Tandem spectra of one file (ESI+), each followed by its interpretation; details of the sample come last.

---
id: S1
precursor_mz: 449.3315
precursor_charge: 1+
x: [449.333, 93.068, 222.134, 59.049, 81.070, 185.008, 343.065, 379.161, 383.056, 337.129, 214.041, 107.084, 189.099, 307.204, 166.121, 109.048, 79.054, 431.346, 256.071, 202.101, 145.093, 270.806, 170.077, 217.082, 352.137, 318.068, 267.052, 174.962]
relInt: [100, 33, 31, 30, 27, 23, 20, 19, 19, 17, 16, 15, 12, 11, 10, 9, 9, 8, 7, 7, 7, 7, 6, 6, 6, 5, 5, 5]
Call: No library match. Formula: undetermined. Fragments with one fitting formula: 109.048 C3H9O4+, 81.070 C6H9+, 79.054 C6H7+, 59.049 C3H7O+. It comes off at 2.0 min.

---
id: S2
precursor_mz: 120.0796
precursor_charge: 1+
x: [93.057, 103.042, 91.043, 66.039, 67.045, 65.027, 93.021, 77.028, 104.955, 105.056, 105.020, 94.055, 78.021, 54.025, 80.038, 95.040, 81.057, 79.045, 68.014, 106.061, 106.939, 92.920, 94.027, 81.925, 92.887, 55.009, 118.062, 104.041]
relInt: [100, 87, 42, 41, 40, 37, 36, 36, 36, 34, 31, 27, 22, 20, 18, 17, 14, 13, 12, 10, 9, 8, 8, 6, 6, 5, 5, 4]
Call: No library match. Formula candidates: C8H10N+ (score 0.73, explains 37%). Top candidate: [M+H]+ of C8H9N. It comes off at 1.5 min.

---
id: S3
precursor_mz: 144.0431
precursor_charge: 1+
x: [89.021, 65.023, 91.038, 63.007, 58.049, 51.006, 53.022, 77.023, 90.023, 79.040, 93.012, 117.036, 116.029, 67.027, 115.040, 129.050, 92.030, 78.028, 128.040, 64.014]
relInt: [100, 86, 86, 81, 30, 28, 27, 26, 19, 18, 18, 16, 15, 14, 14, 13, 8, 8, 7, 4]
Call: Tentative composition C9H6NO+. This scan alone may not settle the call. Much of the strong signal is not assigned to this ion. It comes off at 1.5 min.

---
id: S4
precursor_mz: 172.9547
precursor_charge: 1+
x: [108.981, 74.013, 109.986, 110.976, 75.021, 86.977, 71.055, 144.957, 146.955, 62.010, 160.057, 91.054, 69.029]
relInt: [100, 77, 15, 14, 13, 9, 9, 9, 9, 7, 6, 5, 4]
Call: Tentative composition C7H3Cl2O+. May be an in-source fragment. Much of the strong signal is not assigned to this ion. It comes off at 1.8 min.

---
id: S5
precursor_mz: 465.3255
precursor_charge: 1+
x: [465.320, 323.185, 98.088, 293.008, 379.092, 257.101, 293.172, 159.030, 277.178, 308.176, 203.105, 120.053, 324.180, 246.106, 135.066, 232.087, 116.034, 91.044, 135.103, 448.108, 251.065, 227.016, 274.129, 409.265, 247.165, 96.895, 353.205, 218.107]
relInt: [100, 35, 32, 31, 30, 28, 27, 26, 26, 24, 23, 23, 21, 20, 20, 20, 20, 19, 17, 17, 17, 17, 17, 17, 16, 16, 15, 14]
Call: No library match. Formula: undetermined. Mass differences fit C4H8 to 409.265. Fragments with one fitting formula: 116.034 C4H6NO3+. It comes off at 1.8 min.

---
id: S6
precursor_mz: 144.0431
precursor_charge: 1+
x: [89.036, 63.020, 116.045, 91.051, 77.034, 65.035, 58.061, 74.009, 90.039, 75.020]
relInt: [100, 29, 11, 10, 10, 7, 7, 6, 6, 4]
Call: Composition C9H6NO+; not identified further. This scan alone may not settle the call. Much of the strong signal is not assigned to this ion. It comes off at 1.8 min.

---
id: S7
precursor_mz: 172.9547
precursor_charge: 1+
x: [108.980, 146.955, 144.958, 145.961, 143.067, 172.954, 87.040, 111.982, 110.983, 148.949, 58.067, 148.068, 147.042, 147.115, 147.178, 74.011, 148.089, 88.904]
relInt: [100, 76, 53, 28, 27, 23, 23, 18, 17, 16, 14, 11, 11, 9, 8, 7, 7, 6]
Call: Reads as inorganic or metal-containing ion. Estimated probability 0.80. It comes off at 1.9 min.

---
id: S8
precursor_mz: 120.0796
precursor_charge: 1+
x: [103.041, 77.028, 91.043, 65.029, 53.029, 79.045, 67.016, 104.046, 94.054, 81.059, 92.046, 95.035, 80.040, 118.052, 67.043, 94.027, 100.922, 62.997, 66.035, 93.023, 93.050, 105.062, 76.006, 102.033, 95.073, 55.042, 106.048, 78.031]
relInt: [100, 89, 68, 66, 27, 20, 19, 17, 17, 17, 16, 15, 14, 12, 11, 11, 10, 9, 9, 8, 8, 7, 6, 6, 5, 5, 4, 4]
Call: Composition C8H10N+; not identified further. This scan alone may not settle the call. Much of the strong signal is not assigned to this ion. It comes off at 1.5 min.

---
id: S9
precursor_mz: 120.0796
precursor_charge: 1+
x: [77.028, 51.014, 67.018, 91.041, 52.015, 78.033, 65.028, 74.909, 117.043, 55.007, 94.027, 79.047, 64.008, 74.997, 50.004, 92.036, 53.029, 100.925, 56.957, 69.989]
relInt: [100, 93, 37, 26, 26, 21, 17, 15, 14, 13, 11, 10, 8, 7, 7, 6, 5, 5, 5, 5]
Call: Tentative composition C8H10N+. This scan alone may not settle the call. Much of the strong signal is not assigned to this ion. It comes off at 1.5 min.

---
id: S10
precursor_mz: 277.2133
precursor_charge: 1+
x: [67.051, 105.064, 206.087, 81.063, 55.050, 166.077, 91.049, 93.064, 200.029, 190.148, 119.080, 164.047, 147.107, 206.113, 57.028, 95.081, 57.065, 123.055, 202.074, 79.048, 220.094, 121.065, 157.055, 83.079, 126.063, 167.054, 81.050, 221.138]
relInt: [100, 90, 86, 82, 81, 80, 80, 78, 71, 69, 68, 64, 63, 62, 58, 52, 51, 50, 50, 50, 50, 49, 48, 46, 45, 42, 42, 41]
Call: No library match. Formula: undetermined. Fragments with one fitting formula: 119.080 C4H11N2O2+, 105.064 C3H9N2O2+. It comes off at 1.7 min.

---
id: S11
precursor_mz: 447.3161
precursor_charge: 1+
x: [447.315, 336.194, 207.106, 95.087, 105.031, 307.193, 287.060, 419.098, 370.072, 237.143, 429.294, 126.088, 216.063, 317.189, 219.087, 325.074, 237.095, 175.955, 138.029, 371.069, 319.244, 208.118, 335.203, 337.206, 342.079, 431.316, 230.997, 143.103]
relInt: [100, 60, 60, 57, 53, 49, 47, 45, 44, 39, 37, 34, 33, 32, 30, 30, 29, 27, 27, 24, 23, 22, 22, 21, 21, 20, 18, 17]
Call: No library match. Formula: undetermined. Fragments with one fitting formula: 95.087 C7H11+. It comes off at 1.9 min.

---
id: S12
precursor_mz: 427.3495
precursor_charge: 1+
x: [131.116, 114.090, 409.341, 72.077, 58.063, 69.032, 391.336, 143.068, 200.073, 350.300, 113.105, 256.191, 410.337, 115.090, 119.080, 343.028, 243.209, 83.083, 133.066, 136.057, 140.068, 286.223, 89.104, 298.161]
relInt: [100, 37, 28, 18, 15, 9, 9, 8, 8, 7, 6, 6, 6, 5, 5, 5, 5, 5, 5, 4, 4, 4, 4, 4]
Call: Tentative composition C24H47N2O4+. Estimated probability 0.64. It comes off at 2.0 min.
Structure candidates for C24H46N2O4 [M+H]+, most likely first: CC(=O)NCCCCNC(=O)CCCCCCCCCCCCCCCCC(=O)O (in silico) 0.21 | not listed 0.79
Peaks: 409.341: C24H45N2O3+ (H2O lost) | 256.191: C14H26NO3+ | 131.116: C6H15N2O+ | 119.080: C4H11N2O2+ | 114.090: C6H12NO+ | 69.032: C4H5O+

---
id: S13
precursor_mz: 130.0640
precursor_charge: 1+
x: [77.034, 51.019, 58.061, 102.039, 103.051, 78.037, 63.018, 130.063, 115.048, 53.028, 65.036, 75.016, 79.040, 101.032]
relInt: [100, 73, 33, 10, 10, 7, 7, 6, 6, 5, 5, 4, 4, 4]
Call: Composition C9H8N+; not identified further. This scan alone may not settle the call. Much of the strong signal is not assigned to this ion. It comes off at 1.7 min.

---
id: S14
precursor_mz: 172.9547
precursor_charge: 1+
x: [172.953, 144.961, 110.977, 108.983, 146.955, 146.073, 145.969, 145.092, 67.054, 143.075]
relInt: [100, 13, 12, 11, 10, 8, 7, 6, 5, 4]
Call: Reads as inorganic or metal-containing ion. Estimated probability 0.80. It comes off at 1.9 min.

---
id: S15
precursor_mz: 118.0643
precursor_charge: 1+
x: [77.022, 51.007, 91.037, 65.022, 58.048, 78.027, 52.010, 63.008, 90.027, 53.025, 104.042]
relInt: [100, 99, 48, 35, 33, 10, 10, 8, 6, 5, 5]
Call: Composition C8H8N+; not identified further. This scan alone may not settle the call. Much of the strong signal is not assigned to this ion. It comes off at 1.5 min.

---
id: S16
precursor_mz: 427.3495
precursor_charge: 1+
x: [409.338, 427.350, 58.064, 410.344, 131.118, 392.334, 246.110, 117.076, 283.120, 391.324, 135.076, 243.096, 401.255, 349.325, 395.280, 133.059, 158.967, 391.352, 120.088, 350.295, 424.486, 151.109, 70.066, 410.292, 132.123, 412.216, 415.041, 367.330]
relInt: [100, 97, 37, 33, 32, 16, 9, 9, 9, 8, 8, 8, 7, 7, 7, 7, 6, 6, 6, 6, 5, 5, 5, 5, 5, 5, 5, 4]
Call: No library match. Formula: undetermined. Mass differences fit H2O to 409.338. Fragments with one fitting formula: 70.066 C4H8N+, 58.064 C3H8N+. It comes off at 2.0 min.

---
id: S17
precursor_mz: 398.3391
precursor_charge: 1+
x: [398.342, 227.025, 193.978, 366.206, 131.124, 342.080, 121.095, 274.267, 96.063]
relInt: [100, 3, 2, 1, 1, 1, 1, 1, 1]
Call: Composition C27H44NO+; not identified further. This scan alone may not settle the call. It comes off at 1.9 min.

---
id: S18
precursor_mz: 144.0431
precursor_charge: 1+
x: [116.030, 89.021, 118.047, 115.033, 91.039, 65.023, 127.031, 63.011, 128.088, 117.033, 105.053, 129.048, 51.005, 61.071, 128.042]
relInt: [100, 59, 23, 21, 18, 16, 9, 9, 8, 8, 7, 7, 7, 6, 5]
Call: Tentative composition C9H6NO+. This scan alone may not settle the call. Much of the strong signal is not assigned to this ion. It comes off at 1.5 min.

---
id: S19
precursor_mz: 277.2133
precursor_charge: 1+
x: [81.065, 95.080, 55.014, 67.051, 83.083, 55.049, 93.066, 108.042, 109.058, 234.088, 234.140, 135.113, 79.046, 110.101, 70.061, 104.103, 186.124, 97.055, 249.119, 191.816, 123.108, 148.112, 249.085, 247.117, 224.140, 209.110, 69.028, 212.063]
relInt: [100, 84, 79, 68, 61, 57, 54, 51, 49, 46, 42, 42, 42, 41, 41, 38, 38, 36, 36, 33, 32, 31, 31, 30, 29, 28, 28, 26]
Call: Tentative composition C18H29O2+. This scan alone may not settle the call. Much of the strong signal is not assigned to this ion. It comes off at 1.7 min.

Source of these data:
Organism: Antarctic bacteria
Acquired on: Agilent QTOF
Treatment: untreated control
Medium: GYA
Title: Genomic and metabolomic analysis of Antarctic bacteria revealed culture and elicitation conditions for the production of antimicrobial compounds
MassIVE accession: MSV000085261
